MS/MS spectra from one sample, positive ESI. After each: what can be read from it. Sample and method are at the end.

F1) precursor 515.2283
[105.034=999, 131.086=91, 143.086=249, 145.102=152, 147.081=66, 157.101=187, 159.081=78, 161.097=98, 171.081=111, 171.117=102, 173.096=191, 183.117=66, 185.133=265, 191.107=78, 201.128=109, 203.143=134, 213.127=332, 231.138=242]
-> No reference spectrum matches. Formula: undetermined. Small ions: 171.117 C13H15+, 157.101 C12H13+, 143.086 C11H11+, 131.086 C10H11+. Retention 5.3 min.

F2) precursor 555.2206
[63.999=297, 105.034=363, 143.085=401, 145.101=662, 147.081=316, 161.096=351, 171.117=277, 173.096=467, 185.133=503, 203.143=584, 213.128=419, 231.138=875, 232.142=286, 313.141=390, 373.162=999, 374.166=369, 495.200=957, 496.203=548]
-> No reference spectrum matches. Formula: undetermined. Small ions: 171.117 C13H15+, 143.085 C11H11+. Retention 5.4 min.

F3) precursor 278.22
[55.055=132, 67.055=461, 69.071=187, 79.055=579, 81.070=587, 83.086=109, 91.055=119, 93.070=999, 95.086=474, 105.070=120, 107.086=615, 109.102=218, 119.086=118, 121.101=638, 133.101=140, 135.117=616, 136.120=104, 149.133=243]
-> Composition C18H29O2+; not identified further. Likely class: Fatty Acyls. The selected precursor is its M+1 isotope peak. Confidence 0.93. Retention 5.4 min.

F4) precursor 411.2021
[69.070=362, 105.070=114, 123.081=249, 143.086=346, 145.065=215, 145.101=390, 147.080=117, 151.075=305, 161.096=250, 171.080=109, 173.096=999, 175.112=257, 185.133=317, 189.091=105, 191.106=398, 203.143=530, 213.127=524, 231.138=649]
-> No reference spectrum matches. Formula: undetermined. Small ions: 143.086 C11H11+, 105.070 C8H9+, 69.070 C5H9+. Retention 5.3 min.

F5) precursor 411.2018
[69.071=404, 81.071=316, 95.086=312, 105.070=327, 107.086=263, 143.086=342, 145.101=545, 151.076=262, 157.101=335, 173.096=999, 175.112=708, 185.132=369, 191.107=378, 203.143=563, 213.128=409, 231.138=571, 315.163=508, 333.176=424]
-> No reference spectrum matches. Formula: undetermined. Small ions: 157.101 C12H13+, 143.086 C11H11+, 107.086 C8H11+, 105.070 C8H9+, 95.086 C7H11+, 81.071 C6H9+, 69.071 C5H9+. Retention 5.4 min.

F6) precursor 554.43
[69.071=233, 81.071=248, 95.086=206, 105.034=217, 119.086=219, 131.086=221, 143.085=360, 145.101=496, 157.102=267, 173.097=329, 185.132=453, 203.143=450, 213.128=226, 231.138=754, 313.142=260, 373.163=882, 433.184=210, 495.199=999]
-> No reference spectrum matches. Formula: undetermined. Small ions: 157.102 C12H13+, 143.085 C11H11+, 131.086 C10H11+, 119.086 C9H11+, 95.086 C7H11+, 81.071 C6H9+, 69.071 C5H9+. Retention 5.3 min.

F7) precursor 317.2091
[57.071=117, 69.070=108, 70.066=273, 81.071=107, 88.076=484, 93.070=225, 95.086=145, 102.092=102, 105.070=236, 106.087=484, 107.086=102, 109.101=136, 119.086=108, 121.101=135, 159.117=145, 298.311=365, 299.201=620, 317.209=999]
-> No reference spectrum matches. Formula: undetermined. Small ions: 119.086 C9H11+, 109.101 C8H13+, 107.086 C8H11+, 106.087 C4H12NO2+, 105.070 C8H9+, 102.092 C5H12NO+, 95.086 C7H11+, 93.070 C7H9+, 88.076 C4H10NO+, 81.071 C6H9+, 70.066 C4H8N+, 69.070 C5H9+, 57.071 C4H9+. Retention 5.4 min.

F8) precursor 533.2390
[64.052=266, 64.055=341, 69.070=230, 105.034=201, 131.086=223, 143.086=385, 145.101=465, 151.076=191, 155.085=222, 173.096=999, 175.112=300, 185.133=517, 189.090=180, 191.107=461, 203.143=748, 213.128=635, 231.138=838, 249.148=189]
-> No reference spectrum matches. Formula: undetermined. Small ions: 155.085 C12H11+, 143.086 C11H11+, 131.086 C10H11+, 69.070 C5H9+. Retention 5.3 min.

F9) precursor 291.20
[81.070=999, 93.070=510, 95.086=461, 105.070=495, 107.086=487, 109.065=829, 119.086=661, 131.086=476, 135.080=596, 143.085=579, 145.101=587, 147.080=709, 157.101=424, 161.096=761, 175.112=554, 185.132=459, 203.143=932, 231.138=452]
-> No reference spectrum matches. Formula: undetermined. Small ions: 81.070 C6H9+. Retention 5.4 min.

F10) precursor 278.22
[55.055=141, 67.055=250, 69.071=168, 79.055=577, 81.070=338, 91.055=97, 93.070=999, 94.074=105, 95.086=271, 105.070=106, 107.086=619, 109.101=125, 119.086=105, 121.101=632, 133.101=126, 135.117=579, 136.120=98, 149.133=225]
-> Composition C18H29O2+; not identified further. Likely class: Fatty Acyls. The selected precursor is its M+1 isotope peak. Confidence 0.94. Retention 5.3 min.

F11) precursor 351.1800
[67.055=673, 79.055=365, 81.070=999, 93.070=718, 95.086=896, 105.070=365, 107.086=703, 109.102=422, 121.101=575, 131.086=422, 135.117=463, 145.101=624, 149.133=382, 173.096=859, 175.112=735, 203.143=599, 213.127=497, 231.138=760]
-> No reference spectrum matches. Formula: undetermined. Small ions: 149.133 C11H17+, 131.086 C10H11+, 109.102 C8H13+, 107.086 C8H11+, 105.070 C8H9+, 95.086 C7H11+, 93.070 C7H9+, 81.070 C6H9+, 79.055 C6H7+, 67.055 C5H7+. Retention 5.3 min.

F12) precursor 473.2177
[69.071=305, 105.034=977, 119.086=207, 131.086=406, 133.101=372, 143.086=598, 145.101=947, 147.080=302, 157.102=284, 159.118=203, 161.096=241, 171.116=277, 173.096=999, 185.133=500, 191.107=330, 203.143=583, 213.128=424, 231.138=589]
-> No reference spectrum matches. Formula: undetermined. Small ions: 157.102 C12H13+, 143.086 C11H11+, 131.086 C10H11+, 119.086 C9H11+, 69.071 C5H9+. Retention 5.3 min.

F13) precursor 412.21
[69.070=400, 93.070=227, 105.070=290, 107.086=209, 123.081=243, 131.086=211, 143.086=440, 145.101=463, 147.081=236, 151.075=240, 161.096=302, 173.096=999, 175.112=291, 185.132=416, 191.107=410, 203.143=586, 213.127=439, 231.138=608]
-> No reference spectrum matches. Formula: undetermined. Small ions: 143.086 C11H11+, 131.086 C10H11+, 107.086 C8H11+, 105.070 C8H9+, 93.070 C7H9+, 69.070 C5H9+. Retention 5.4 min.

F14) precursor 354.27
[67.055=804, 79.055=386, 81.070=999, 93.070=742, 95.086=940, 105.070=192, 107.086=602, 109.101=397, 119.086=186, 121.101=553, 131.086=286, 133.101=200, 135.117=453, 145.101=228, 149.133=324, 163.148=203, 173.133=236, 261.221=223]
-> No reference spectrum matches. Formula: undetermined. Small ions: 149.133 C11H17+, 131.086 C10H11+, 119.086 C9H11+, 109.101 C8H13+, 107.086 C8H11+, 105.070 C8H9+, 95.086 C7H11+, 93.070 C7H9+, 81.070 C6H9+, 79.055 C6H7+, 67.055 C5H7+. Retention 5.4 min.

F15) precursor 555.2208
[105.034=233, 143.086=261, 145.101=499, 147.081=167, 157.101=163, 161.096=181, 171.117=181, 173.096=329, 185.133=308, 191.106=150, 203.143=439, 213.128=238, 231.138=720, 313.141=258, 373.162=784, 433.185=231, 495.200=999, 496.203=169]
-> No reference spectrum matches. Formula: undetermined. Small ions: 171.117 C13H15+, 157.101 C12H13+, 143.086 C11H11+. Retention 5.3 min.

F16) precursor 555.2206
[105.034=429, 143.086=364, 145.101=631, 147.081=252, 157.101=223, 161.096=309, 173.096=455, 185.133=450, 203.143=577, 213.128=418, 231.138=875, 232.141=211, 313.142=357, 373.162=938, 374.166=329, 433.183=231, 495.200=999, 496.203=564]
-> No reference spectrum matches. Formula: undetermined. Small ions: 157.101 C12H13+, 143.086 C11H11+. Retention 5.3 min.

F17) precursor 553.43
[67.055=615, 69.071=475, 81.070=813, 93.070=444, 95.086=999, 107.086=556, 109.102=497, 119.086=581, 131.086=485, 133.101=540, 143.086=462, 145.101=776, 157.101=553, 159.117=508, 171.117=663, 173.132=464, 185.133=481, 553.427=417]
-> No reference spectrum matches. Formula: undetermined. Small ions: 173.132 C13H17+, 171.117 C13H15+, 157.101 C12H13+, 143.086 C11H11+, 131.086 C10H11+, 119.086 C9H11+, 109.102 C8H13+, 107.086 C8H11+, 95.086 C7H11+, 93.070 C7H9+, 81.070 C6H9+, 69.071 C5H9+, 67.055 C5H7+. Retention 5.3 min.

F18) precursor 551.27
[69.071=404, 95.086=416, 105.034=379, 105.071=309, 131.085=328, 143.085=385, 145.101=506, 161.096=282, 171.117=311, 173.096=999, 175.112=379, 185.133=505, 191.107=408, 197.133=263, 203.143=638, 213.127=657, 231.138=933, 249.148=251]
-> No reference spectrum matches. Formula: undetermined. Small ions: 171.117 C13H15+, 143.085 C11H11+, 131.085 C10H11+, 105.071 C8H9+, 95.086 C7H11+, 69.071 C5H9+. Retention 5.3 min.

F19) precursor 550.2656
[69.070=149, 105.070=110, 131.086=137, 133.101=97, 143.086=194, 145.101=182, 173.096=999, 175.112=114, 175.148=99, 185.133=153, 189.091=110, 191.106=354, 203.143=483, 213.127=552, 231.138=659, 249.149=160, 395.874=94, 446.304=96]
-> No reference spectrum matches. Formula: undetermined. Small ions: 143.086 C11H11+, 131.086 C10H11+, 105.070 C8H9+, 69.070 C5H9+. Retention 5.3 min.

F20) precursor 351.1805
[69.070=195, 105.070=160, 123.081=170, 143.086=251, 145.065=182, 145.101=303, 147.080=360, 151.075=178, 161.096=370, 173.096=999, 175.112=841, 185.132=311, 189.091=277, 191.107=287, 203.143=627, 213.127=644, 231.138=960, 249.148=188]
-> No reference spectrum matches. Formula: undetermined. Small ions: 143.086 C11H11+, 105.070 C8H9+, 69.070 C5H9+. Retention 5.3 min.

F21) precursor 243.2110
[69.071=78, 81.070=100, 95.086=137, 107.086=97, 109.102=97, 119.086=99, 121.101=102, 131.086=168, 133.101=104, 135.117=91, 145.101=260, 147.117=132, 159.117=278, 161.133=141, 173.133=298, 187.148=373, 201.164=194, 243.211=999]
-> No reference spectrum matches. Formula: undetermined. Small ions: 173.133 C13H17+, 161.133 C12H17+, 131.086 C10H11+, 119.086 C9H11+, 109.102 C8H13+, 107.086 C8H11+, 95.086 C7H11+, 81.070 C6H9+, 69.071 C5H9+. Retention 5.4 min.

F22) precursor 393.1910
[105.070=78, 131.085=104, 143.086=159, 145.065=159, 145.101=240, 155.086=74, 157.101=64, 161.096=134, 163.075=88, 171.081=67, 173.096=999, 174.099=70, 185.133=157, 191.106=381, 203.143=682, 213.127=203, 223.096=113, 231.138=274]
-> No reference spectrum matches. Formula: undetermined. Small ions: 157.101 C12H13+, 155.086 C12H11+, 143.086 C11H11+, 131.085 C10H11+, 105.070 C8H9+. Retention 5.4 min.

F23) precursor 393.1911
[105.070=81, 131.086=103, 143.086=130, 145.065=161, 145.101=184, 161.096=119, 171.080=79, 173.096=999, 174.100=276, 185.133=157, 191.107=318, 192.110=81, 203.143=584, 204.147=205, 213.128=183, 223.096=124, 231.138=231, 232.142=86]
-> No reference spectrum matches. Formula: undetermined. Small ions: 143.086 C11H11+, 131.086 C10H11+, 105.070 C8H9+. Retention 5.3 min.

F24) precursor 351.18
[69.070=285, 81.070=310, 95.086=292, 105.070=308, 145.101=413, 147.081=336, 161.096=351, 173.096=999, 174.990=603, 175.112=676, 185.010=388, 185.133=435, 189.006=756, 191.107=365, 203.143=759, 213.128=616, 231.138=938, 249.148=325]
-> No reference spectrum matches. Formula: undetermined. Small ions: 105.070 C8H9+, 95.086 C7H11+, 81.070 C6H9+, 69.070 C5H9+. Retention 5.4 min.

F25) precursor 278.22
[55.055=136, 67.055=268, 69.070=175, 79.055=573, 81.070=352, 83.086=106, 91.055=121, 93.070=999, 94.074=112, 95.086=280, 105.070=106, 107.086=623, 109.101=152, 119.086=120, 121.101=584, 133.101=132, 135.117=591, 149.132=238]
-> Composition C18H29O2+; not identified further. Likely class: Fatty Acyls. The selected precursor is its M+1 isotope peak. Confidence 0.91. Retention 5.4 min.

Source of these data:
Sample origin: Euphorbiaceae
MS platform: Q-Exactive Plus
Preparation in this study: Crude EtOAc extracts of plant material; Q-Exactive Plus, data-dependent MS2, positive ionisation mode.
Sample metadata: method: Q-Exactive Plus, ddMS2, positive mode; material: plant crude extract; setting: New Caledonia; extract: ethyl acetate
Dataset: New Caledonian Euphorbiaceae part1
Keywords: euphorbiaceae, new-caledonia
